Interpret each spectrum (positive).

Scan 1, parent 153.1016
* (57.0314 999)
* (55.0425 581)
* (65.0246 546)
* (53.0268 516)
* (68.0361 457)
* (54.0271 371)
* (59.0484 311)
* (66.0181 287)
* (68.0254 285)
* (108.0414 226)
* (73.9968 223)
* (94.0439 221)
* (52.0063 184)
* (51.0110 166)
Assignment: C8H13N2O+; most likely C8H12N2O as [M+H]+. No structure assigned. This scan alone may not settle the call. RT = 0.9 min

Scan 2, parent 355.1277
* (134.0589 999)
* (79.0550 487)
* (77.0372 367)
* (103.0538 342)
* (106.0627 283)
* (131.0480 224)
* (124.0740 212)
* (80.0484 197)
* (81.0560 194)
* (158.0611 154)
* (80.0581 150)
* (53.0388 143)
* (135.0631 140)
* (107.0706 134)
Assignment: By mass alone: 79.0550 C6H7+, 53.0388 C4H5+. Candidate ion formulas, none certain: C19H19N2O5+ 0.66. Top candidate: [M+H]+ of C19H18N2O5. RT = 0.9 min

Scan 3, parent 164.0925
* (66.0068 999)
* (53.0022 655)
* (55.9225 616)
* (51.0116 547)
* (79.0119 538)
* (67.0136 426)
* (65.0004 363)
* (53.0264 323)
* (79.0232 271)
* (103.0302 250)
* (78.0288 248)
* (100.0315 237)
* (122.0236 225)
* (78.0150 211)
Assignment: Ion formula C7H10N5+; adduct and structure open. This scan alone may not settle the call. Some main peaks are unassigned, so the spectrum may be mixed. RT = 0.8 min

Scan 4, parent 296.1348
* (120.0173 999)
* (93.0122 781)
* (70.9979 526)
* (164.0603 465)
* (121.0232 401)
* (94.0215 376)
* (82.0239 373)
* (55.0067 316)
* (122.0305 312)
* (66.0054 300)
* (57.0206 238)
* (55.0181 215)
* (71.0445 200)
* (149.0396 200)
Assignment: Ion formula C12H18N5O4+; adduct and structure open. This scan alone may not settle the call. Some main peaks are unassigned, so the spectrum may be mixed. RT = 0.8 min

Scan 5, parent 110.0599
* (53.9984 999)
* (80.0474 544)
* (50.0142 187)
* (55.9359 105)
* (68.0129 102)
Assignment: Precursor loses C3H6 to 68.0129, C4H8 to 53.9984. Peaks explained: 68.0129 C3H2NO+, 53.9984 C2NO+. C6H8NO+; most likely C6H7NO as [M+H]+. No structure assigned. RT = 0.4 min

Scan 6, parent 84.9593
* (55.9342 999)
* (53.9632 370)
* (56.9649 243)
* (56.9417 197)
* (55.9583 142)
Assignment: Reads as inorganic or metal-containing ion. RT = 0.3 min

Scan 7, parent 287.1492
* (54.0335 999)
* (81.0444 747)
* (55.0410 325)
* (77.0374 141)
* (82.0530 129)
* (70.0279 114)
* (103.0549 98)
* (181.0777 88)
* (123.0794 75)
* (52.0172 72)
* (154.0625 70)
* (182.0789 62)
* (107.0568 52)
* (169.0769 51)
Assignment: By mass alone: 70.0279 C3H4NO+, 54.0335 C3H4N+, 52.0172 C3H2N+. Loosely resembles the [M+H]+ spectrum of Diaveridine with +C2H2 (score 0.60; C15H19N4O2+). RT = 0.9 min

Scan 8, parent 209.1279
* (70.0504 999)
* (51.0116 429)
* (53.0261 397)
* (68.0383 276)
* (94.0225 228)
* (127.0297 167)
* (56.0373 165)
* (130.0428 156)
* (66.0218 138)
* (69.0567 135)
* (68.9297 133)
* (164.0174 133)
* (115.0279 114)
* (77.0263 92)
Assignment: Best ion formula, uncertain: C11H17N2O2+. Another ion of the same compound would help confirm this. Some main peaks are unassigned, so the spectrum may be mixed. RT = 0.9 min

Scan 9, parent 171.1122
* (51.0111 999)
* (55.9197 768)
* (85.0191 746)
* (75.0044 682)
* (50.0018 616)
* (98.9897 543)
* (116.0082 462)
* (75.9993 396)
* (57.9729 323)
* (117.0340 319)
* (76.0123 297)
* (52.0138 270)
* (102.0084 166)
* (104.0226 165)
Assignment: Best ion formula, uncertain: C8H15N2O2+. Some main peaks are unassigned, so the spectrum may be mixed. RT = 0.8 min

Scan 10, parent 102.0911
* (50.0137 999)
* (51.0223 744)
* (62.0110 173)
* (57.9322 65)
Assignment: Best ion formula, uncertain: C5H12NO+. RT = 0.9 min

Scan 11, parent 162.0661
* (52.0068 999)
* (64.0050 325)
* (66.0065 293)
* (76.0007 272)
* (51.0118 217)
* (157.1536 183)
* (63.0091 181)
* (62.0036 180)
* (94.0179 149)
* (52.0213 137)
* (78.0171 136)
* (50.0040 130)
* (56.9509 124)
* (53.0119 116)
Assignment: C8H8N3O+; most likely C8H7N3O as [M+H]+. No structure assigned. This scan alone may not settle the call. RT = 0.8 min.
Ranked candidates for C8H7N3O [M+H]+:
- 1-([1,2,4]triazolo[1,5-a]pyridin-2-yl)ethanone, CC(=O)c1nc2ccccn2n1: 0.13
- other: 0.87

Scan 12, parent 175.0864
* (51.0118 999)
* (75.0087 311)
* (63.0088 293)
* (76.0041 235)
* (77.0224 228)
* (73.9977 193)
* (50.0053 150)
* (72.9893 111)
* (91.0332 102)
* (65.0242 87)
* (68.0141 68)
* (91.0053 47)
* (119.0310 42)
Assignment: C10H11N2O+; most likely C10H10N2O as [M+H]+. No structure assigned. This scan alone may not settle the call. RT = 0.8 min

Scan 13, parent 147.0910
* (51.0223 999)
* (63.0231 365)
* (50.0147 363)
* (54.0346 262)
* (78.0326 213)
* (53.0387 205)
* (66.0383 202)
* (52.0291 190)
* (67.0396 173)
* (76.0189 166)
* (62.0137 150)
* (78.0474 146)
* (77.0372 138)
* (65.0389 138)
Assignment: [M+H]+ of C9H10N2; best candidate, uncertain: Dimethylbenzimidazole, Cc1cc2nc[nH]c2cc1C. RT = 0.7 min.
Ranked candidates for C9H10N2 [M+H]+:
- Dimethylbenzimidazole, Cc1cc2nc[nH]c2cc1C: 0.50
- 1,3-Dimethylpyrrolo[1,2-a]pyrazine, Cc1cn2cccc2c(C)n1: 0.06
- 3,4-Dimethylpyrrolo[1,2-a]pyrazine, Cc1ncc2cccn2c1C: 0.05
- other: 0.39

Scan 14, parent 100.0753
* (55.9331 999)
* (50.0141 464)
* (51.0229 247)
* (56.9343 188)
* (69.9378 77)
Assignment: Best ion formula, uncertain: C5H10NO+. Some main peaks are unassigned, so the spectrum may be mixed. RT = 0.8 min

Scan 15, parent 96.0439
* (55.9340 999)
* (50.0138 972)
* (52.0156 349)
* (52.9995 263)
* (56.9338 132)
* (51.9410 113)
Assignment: Ion formula C5H6NO+; adduct and structure open. This scan alone may not settle the call. Some main peaks are unassigned, so the spectrum may be mixed. RT = 0.4 min

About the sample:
Sample origin: Antarctic bacteria
Instrument: Agilent QTOF
Study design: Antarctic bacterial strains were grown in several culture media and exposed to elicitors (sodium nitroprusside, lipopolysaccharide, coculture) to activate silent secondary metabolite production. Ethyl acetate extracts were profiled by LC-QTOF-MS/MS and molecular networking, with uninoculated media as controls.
Run details: medium: YES; treatment: lipopolysaccharide (LPS)
Title: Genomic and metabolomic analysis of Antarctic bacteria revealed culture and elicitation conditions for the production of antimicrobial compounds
Keywords: Metabolome, Antarctic, Bacteria
